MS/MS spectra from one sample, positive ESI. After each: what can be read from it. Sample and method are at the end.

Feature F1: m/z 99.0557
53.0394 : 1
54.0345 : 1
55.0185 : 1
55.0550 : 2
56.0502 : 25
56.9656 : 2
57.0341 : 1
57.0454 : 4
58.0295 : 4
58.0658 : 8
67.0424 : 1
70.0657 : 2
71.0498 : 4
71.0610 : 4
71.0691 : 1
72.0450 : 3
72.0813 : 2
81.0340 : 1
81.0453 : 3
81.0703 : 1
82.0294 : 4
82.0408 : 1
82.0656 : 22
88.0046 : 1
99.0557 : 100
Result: Likely formula C4H6N2O ([M+H]+, ion C4H7N2O+). It comes off at 46 s.
Peaks:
54.0345 = C3H4N+ (CH3NO lost)
56.0502 = C3H6N+ (HNCO lost)
57.0454 = C2H5N2+ (C2H2O lost)
58.0295 = C2H4NO+ (C2H3N lost)
71.0610 = C3H7N2+ (CO lost)
72.0450 = C3H6NO+ (HCN lost)
81.0453 = C4H5N2+ (H2O lost)
82.0294 = C4H4NO+ (NH3 lost)
99.0557 = C4H7N2O+ (precursor)

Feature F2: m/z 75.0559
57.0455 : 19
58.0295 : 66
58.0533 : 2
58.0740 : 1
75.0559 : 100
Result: Tentative composition C2H7N2O+. It comes off at 46 s.
Peaks:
57.0455 = C2H5N2+ (H2O lost)
58.0295 = C2H4NO+ (NH3 lost)
75.0559 = C2H7N2O+ (precursor)
Ranked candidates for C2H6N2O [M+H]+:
Acethydrazide, CC(=O)NN, p=0.18
1-hydroxyaziridin-2-amine, NC1CN1O, p=0.12
Methylurea, CNC(N)=O, p=0.06
3-aminoaziridin-2-ol, NC1NC1O, p=0.06
none of these, p=0.58

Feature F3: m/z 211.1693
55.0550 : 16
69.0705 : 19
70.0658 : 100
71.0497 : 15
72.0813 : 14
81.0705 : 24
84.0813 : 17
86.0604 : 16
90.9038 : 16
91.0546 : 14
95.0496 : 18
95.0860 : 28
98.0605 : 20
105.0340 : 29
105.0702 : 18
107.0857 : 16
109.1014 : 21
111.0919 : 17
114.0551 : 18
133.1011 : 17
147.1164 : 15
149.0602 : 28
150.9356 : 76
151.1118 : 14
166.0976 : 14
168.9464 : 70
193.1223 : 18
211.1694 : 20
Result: Low-mass fragments fit 109.1014 C8H13+, 107.0857 C8H11+, 95.0860 C7H11+, 95.0496 C6H7O+, 81.0705 C6H9+, 71.0497 C4H7O+, 69.0705 C5H9+, 55.0550 C4H7+. It comes off at 61 s.

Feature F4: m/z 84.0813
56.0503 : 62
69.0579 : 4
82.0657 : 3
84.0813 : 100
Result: Likely formula C5H9N ([M+H]+, ion C5H10N+). It comes off at 36 s.
Peaks:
56.0503 = C3H6N+ (C2H4 lost)
84.0813 = C5H10N+ (precursor)
Ranked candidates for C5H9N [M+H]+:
Pentanenitrile, CCCCC#N, p=0.13
N-ethylcyclopropen-1-amine, CCNC1=CC1, p=0.04
none of these, p=0.83

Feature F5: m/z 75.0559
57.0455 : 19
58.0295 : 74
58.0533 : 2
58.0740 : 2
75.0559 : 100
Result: Tentative composition C2H7N2O+. It comes off at 35 s.
Peaks:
57.0455 = C2H5N2+ (H2O lost)
58.0295 = C2H4NO+ (NH3 lost)
75.0559 = C2H7N2O+ (precursor)
Ranked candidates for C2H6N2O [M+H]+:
Acethydrazide, CC(=O)NN, p=0.18
1-hydroxyaziridin-2-amine, NC1CN1O, p=0.12
Methylurea, CNC(N)=O, p=0.06
3-aminoaziridin-2-ol, NC1NC1O, p=0.06
none of these, p=0.58

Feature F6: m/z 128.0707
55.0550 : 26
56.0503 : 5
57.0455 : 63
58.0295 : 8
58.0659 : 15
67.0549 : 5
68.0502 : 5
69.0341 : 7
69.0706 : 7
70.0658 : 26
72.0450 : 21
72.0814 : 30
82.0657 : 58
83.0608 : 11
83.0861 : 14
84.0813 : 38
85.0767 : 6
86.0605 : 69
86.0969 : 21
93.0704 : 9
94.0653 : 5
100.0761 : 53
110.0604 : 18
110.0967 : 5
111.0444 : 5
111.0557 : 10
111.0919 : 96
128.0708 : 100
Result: The ion is C6H10NO2+. It comes off at 50 s.
Peaks:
55.0550 = C4H7+ (C2H3NO2 lost)
56.0503 = C3H6N+ (C3H4O2 lost)
58.0295 = C2H4NO+ (C4H6O lost)
58.0659 = C3H8N+ (C3H2O2 lost)
67.0549 = C5H7+ (CH3NO2 lost)
68.0502 = C4H6N+ (C2H4O2 lost)
69.0341 = C4H5O+ (C2H5NO lost)
69.0706 = C5H9+ (CHNO2 lost)
70.0658 = C4H8N+ (C2H2O2 lost)
72.0450 = C3H6NO+ (C3H4O lost)
72.0814 = C4H10N+ (C2O2 lost)
82.0657 = C5H8N+ (CH2O2 lost)
84.0813 = C5H10N+ (CO2 lost)
86.0605 = C4H8NO+ (C2H2O lost)
100.0761 = C5H10NO+ (CO lost)
110.0604 = C6H8NO+ (H2O lost)
111.0444 = C6H7O2+ (NH3 lost)
128.0708 = C6H10NO2+ (precursor)

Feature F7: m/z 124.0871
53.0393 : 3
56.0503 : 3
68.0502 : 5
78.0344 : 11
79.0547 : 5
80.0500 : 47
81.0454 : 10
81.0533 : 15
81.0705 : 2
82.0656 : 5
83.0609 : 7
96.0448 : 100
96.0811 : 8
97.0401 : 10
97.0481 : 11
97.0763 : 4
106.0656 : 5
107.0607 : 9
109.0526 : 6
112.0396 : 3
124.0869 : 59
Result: The ion is C6H10N3+. This scan alone may not settle the call. It comes off at 42 s.

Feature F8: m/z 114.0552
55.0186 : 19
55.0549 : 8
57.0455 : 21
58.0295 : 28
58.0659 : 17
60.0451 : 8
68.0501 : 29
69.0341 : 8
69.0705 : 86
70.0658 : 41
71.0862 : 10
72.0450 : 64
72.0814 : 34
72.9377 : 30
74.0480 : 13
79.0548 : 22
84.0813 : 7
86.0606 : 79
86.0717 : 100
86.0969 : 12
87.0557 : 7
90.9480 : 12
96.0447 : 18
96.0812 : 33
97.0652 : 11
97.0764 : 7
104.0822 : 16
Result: Likely formula C5H7NO2 ([M+H]+, ion C5H8NO2+). It comes off at 45 s.

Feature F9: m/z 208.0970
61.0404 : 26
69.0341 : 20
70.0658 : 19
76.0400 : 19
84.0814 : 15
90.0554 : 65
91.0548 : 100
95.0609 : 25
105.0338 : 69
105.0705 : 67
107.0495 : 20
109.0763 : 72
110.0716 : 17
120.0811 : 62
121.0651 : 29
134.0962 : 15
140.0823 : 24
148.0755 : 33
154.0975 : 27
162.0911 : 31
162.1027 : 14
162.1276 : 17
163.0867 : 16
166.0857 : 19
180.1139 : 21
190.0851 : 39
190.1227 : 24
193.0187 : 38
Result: Likely formula C11H13NO3 ([M+H]+, ion C11H14NO3+). It comes off at 39 s.
Peaks:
69.0341 = C4H5O+ (C7H9NO2 lost)
70.0658 = C4H8N+ (C7H6O3 lost)
76.0400 = C2H6NO2+ (C9H8O lost)
84.0814 = C5H10N+ (C6H4O3 lost)
90.0554 = C3H8NO2+ (C8H6O lost)
91.0548 = C7H7+ (C4H7NO3 lost)
105.0338 = C7H5O+ (C4H9NO2 lost)
105.0705 = C8H9+ (C3H5NO3 lost)
107.0495 = C7H7O+ (C4H7NO2 lost)
120.0811 = C8H10N+ (C3H4O3 lost)
121.0651 = C8H9O+ (C3H5NO2 lost)
134.0962 = C9H12N+ (C2H2O3 lost)
148.0755 = C9H10NO+ (C2H4O2 lost)
162.0911 = C10H12NO+ (CH2O2 lost)
166.0857 = C9H12NO2+ (C2H2O lost)

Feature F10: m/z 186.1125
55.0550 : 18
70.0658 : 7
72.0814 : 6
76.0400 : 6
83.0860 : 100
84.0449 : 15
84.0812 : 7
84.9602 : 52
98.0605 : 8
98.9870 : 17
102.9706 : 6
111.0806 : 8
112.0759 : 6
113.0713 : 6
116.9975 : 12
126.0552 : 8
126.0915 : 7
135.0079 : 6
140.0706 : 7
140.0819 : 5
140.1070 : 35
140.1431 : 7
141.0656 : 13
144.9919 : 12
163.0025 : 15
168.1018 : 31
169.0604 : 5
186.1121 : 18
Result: Likely formula C9H15NO3 ([M+H]+, ion C9H16NO3+). It comes off at 48 s.
Peaks:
55.0550 = C4H7+ (C5H9NO3 lost)
70.0658 = C4H8N+ (C5H8O3 lost)
72.0814 = C4H10N+ (C5H6O3 lost)
76.0400 = C2H6NO2+ (C7H10O lost)
83.0860 = C6H11+ (C3H5NO3 lost)
84.0449 = C4H6NO+ (C5H10O2 lost)
84.0812 = C5H10N+ (C4H6O3 lost)
98.0605 = C5H8NO+ (C4H8O2 lost)
111.0806 = C7H11O+ (C2H5NO2 lost)
112.0759 = C6H10NO+ (C3H6O2 lost)
126.0552 = C6H8NO2+ (C3H8O lost)
126.0915 = C7H12NO+ (C2H4O2 lost)
140.0706 = C7H10NO2+ (C2H6O lost)
140.1070 = C8H14NO+ (CH2O2 lost)
168.1018 = C9H14NO2+ (H2O lost)
186.1121 = C9H16NO3+ (precursor)

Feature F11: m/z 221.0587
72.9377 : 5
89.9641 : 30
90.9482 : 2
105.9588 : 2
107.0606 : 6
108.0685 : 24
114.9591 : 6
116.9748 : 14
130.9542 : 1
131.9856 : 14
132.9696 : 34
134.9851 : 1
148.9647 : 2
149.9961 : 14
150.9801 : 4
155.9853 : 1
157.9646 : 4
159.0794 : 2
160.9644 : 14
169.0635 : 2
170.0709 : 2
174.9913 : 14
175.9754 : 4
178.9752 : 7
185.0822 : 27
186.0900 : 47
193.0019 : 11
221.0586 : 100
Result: Tentative composition C10H10ClN4+. It comes off at 49 s.

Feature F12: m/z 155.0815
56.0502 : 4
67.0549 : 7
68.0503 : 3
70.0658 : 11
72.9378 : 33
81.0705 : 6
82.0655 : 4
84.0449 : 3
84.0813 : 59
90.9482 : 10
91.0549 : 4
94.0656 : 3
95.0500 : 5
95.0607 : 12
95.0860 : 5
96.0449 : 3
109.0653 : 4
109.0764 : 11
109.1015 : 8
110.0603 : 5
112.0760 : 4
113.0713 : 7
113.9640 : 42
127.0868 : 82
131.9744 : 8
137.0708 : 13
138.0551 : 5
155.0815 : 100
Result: Likely formula C7H10N2O2 ([M+H]+, ion C7H11N2O2+). It comes off at 62 s.
Peaks:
56.0502 = C3H6N+ (C4H5NO2 lost)
67.0549 = C5H7+ (C2H4N2O2 lost)
68.0503 = C4H6N+ (C3H5NO2 lost)
70.0658 = C4H8N+ (C3H3NO2 lost)
81.0705 = C6H9+ (CH2N2O2 lost)
82.0655 = C5H8N+ (C2H3NO2 lost)
84.0449 = C4H6NO+ (C3H5NO lost)
84.0813 = C5H10N+ (C2HNO2 lost)
95.0500 = C6H7O+ (CH4N2O lost)
95.0607 = C5H7N2+ (C2H4O2 lost)
96.0449 = C5H6NO+ (C2H5NO lost)
109.0764 = C6H9N2+ (CH2O2 lost)
110.0603 = C6H8NO+ (CH3NO lost)
112.0760 = C6H10NO+ (HNCO lost)
113.0713 = C5H9N2O+ (C2H2O lost)
127.0868 = C6H11N2O+ (CO lost)
137.0708 = C7H9N2O+ (H2O lost)
138.0551 = C7H8NO2+ (NH3 lost)
155.0815 = C7H11N2O2+ (precursor)

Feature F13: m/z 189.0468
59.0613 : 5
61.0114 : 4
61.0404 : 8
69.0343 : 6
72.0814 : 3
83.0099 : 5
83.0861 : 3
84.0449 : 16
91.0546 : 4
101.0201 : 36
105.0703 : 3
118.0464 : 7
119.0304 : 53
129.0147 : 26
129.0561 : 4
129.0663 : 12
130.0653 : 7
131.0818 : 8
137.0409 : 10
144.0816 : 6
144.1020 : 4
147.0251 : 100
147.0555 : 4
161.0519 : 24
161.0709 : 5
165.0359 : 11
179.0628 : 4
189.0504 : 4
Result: Neutral losses: CO to 161.0519. Low-mass fragments fit 130.0653 C9H8N+. It comes off at 60 s.

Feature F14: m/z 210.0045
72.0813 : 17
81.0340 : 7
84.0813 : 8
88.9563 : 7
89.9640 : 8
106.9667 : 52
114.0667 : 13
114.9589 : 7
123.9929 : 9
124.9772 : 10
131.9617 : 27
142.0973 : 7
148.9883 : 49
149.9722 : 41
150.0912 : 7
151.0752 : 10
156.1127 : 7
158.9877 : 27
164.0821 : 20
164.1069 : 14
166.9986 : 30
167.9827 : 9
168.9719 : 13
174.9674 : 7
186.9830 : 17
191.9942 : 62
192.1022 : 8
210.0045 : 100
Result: Reads as inorganic or metal-containing ion. It comes off at 37 s.

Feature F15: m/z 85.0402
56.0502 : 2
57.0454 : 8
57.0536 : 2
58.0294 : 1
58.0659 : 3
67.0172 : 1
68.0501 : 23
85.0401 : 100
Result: Likely formula C3H4N2O ([M+H]+, ion C3H5N2O+). It comes off at 45 s.

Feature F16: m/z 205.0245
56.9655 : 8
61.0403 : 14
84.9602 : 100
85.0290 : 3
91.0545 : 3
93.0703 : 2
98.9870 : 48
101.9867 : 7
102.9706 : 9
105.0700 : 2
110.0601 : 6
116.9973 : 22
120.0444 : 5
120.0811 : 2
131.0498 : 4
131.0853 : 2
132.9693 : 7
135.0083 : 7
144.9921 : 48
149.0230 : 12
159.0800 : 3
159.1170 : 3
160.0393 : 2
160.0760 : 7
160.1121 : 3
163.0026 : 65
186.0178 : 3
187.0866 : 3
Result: Likely calcium adduct ion: CaC3H9N4O4+. It comes off at 37 s.

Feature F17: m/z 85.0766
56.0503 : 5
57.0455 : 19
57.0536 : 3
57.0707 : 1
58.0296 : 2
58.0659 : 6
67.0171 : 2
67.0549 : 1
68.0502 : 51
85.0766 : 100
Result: Tentative composition C4H9N2+. It comes off at 47 s.
Peaks:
56.0503 = C3H6N+ (CH3N lost)
57.0455 = C2H5N2+ (C2H4 lost)
58.0659 = C3H8N+ (HCN lost)
68.0502 = C4H6N+ (NH3 lost)
85.0766 = C4H9N2+ (precursor)

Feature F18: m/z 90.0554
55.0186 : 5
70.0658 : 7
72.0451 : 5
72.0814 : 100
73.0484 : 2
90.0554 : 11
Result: The ion is C3H8NO2+. Some main peaks are unassigned, so the spectrum may be mixed. It comes off at 59 s.

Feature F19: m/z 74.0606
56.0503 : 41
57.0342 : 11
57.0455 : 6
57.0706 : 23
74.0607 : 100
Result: Tentative composition C3H8NO+. It comes off at 47 s.
Peaks:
56.0503 = C3H6N+ (H2O lost)
57.0342 = C3H5O+ (NH3 lost)
74.0607 = C3H8NO+ (precursor)
Ranked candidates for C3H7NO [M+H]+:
N-Methylacetamide, CNC(C)=O, p=0.07
Propanamide, CCC(N)=O, p=0.07
3-methylaziridin-2-ol, CC1NC1O, p=0.07
Acetone oxime, CC(C)=NO, p=0.06
3-aminoprop-2-en-1-ol, NC=CCO, p=0.05
none of these, p=0.68

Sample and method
Instrument: Q Exactive Plus
Study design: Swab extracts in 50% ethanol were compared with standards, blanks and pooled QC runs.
Sample metadata: run type: standard; material: carnitine standard; method: positive mode, Q Exactive Plus
Project: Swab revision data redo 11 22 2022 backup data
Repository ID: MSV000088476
